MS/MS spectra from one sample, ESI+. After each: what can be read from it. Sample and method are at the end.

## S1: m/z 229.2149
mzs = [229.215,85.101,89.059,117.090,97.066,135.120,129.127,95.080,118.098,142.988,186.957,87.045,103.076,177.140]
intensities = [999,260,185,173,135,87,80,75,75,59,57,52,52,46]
label = ["precursor","C6H13+ (loss of C8H16O2)","","C6H13O2+ (loss of C8H16)","","","C8H17O+ (loss of C6H12O)","","","","","C4H7O2+ (loss of C10H22)","",""]
Assignment: C14H29O2+; most likely C14H28O2 as [M+H]+. No structure assigned. Class: Fatty Acyls. Confidence 0.90. It comes off at 5.1 min.
Ranked candidates for C14H28O2 [M+H]+: Ethyl dodecanoate, CCCCCCCCCCCC(=O)OCC (0.32); Dodecyl acetate, CCCCCCCCCCCCOC(C)=O (0.08); Methyl tridecanoate, CCCCCCCCCCCCC(=O)OC (0.07); Myristic acid, CCCCCCCCCCCCCC(=O)O (0.06); 7,11-dimethyldodecanoic acid, CC(C)CCCC(C)CCCCCC(=O)O (0.06); something else (0.41)

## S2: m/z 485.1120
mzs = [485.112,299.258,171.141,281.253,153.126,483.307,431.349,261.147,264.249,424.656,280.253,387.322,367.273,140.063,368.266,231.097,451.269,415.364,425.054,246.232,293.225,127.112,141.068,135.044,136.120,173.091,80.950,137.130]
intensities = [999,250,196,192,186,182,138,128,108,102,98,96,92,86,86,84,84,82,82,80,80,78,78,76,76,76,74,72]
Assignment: Tentative composition C23H21F3N2NaO3S+. Another ion of the same compound would help confirm this. It comes off at 5.1 min.

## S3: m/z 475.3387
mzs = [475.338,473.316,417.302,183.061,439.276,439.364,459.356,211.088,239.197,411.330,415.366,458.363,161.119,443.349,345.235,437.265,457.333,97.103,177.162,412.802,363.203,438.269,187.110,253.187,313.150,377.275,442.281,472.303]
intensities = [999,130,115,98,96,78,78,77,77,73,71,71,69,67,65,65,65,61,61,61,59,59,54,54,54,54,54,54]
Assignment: Tentative composition C27H48NaO5+. Another ion of the same compound would help confirm this. It comes off at 5.1 min.

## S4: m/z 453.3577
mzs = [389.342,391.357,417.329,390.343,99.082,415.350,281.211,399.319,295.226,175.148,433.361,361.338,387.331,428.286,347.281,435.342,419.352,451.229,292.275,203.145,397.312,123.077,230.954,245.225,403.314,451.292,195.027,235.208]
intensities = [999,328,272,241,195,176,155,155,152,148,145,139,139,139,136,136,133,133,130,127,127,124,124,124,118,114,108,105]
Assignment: Tentative composition C27H49O5+. This scan alone may not settle the call. It comes off at 5.1 min.

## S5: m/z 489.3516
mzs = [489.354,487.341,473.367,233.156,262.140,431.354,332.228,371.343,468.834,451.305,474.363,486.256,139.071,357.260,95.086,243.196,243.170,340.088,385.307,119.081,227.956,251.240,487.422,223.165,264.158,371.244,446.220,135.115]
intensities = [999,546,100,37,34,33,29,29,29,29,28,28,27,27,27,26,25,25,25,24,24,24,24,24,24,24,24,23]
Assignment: Composition C30H49O5+; not identified further. This scan alone may not settle the call. It comes off at 5.1 min.

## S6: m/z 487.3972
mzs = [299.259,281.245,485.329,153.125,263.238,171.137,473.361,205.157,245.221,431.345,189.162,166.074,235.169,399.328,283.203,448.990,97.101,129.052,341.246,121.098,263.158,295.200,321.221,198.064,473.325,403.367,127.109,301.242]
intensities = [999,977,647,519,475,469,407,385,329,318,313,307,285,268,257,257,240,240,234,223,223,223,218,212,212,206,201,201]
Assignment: Tentative composition C28H55O6+. This scan alone may not settle the call. It comes off at 5.2 min.

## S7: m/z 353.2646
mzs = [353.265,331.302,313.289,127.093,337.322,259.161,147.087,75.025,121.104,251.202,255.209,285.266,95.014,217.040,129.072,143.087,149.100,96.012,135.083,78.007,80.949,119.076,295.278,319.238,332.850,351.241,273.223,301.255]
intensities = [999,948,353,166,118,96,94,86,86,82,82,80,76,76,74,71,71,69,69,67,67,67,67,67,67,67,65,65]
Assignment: Tentative composition C19H38NaO4+. Another ion of the same compound would help confirm this. Some main peaks are unassigned, so the spectrum may be mixed. It comes off at 5.2 min.

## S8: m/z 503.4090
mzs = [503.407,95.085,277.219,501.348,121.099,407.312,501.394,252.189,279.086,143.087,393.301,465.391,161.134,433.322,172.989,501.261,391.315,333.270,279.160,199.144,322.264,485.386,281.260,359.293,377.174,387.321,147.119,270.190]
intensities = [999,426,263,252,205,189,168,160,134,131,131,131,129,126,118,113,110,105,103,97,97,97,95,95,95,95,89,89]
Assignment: Tentative composition C32H55O4+. This scan alone may not settle the call. It comes off at 5.2 min.

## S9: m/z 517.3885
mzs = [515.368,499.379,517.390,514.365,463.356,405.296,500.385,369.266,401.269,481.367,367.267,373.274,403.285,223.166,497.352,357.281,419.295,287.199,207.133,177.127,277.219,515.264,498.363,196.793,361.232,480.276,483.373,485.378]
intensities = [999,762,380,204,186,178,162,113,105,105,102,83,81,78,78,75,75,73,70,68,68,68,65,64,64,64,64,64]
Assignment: Tentative composition C32H53O5+. It comes off at 5.2 min.

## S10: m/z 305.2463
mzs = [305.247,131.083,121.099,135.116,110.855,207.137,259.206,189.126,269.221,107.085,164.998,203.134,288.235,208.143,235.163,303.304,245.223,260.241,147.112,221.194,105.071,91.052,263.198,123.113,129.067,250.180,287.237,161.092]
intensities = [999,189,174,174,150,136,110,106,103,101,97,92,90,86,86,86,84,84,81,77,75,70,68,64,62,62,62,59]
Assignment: Composition C20H33O2+; not identified further. It comes off at 5.2 min.

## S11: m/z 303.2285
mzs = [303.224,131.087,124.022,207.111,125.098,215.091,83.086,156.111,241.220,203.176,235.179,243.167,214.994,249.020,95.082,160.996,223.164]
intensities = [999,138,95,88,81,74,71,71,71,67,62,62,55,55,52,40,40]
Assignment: Composition C18H32NaO2+; not identified further. Another ion of the same compound would help confirm this. It comes off at 5.2 min.

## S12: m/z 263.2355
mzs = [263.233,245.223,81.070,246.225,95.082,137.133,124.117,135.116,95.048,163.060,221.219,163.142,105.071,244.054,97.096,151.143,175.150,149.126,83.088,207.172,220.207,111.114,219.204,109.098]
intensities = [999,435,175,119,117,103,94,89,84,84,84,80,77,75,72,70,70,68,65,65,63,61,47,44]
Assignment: Composition C18H31O+; not identified further. It comes off at 5.3 min.

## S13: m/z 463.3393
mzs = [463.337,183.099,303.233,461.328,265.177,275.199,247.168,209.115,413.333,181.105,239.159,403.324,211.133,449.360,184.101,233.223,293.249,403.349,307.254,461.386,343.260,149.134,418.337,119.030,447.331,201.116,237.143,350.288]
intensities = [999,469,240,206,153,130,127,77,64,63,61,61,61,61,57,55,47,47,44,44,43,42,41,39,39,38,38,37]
label = ["precursor","C10H15O3+","","","C16H25O3+ (loss of C12H22O2)","C18H27O2+ (loss of C10H20O3)","C16H23O2+","C12H17O3+","","C7H17O5+","","","C12H19O3+","","","C17H29+","","","","","C23H35O2+ (loss of C5H12O3)","","","","","","",""]
Assignment: Tentative composition C28H47O5+. Confidence 0.78. It comes off at 5.3 min.

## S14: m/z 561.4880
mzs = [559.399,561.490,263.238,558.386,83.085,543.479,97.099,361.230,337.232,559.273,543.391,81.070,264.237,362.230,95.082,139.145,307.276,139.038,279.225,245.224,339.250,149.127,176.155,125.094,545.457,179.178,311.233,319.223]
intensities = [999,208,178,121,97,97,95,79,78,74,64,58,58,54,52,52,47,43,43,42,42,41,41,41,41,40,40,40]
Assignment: Tentative composition C36H65O4+. This scan alone may not settle the call. It comes off at 5.3 min.

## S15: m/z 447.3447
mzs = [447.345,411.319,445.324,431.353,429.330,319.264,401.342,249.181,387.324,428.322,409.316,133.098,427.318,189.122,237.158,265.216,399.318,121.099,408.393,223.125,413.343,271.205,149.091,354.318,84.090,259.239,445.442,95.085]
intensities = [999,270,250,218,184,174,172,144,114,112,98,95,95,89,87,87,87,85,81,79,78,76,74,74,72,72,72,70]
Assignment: Tentative composition C28H47O4+. It comes off at 5.3 min.

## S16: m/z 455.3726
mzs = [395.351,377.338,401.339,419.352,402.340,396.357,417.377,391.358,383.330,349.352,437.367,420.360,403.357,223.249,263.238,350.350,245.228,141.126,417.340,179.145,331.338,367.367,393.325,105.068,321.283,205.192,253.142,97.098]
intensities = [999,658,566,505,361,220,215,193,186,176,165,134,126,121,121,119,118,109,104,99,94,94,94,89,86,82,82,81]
label = ["C25H47O3+ (loss of C2H4O2)","C25H45O2+ (loss of C2H6O3)","C27H45O2+ (loss of 3 H2O)","C27H47O3+ (loss of 2 H2O)","","","","C26H47O2+ (loss of CH2O2 + H2O)","C27H43O+ (loss of H8O4)","","","","","","","","","C9H17O+","","","","","","C8H9+","","C15H25+","",""]
Assignment: Tentative composition C27H51O5+. This scan alone may not settle the call. Confidence 0.77. It comes off at 5.3 min.

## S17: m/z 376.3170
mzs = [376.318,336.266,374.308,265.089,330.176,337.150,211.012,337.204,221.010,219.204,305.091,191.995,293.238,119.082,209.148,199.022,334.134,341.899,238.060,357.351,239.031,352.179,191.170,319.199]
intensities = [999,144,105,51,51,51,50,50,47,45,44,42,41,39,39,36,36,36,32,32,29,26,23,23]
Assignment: Tentative composition C24H42NO2+. This scan alone may not settle the call. It comes off at 5.3 min.

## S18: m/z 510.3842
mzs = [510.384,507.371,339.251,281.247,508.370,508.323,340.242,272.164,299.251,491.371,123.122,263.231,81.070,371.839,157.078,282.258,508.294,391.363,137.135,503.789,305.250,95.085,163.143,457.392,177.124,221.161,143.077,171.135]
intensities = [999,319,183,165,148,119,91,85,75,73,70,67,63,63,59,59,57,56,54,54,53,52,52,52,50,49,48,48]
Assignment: Tentative composition C30H53O6+. The selected precursor is its M+1 isotope peak. It comes off at 5.3 min.

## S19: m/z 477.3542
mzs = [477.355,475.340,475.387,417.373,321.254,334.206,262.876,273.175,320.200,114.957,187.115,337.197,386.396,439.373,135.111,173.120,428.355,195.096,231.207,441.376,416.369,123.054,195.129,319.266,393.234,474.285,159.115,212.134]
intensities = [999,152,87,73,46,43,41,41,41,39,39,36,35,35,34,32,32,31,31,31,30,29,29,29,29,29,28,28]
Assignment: Tentative composition C27H50NaO5+. Another ion of the same compound would help confirm this. It comes off at 5.3 min.

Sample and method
Source: Homo sapiens
Mass spectrometer: maXis
Dataset: DrugMetabolism
